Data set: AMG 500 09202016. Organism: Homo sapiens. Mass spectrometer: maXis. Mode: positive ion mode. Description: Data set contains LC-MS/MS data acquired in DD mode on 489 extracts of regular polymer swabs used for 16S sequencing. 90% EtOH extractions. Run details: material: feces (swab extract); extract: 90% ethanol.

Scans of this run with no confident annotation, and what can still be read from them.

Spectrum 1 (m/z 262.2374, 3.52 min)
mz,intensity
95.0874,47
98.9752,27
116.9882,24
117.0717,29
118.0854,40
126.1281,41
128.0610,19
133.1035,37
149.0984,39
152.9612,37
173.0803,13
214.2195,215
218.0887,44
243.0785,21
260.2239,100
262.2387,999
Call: Ion formula probably C14H32NO3+. A better scan would help confirm this.

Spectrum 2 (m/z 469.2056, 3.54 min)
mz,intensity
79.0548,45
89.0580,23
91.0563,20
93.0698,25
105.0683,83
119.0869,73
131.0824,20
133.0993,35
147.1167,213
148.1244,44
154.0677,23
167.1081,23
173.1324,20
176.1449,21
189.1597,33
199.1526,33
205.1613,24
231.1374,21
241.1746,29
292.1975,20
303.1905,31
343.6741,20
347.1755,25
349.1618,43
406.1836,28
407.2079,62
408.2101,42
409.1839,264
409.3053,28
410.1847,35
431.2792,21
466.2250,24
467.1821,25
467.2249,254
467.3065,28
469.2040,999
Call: Neutral losses: C2H4O2 to 409.1839. By mass alone: 173.1324 C13H17+, 147.1167 C11H15+, 93.0698 C7H9+, 79.0548 C6H7+.

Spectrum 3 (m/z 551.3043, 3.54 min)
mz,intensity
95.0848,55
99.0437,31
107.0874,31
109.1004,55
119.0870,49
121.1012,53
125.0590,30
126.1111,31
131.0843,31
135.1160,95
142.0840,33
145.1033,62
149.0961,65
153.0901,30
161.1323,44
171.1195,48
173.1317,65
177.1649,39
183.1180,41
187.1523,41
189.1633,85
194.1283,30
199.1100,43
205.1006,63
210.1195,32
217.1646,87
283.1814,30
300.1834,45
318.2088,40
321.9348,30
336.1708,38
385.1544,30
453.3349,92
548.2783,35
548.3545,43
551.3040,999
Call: Ion formula probably C30H47O7S+.
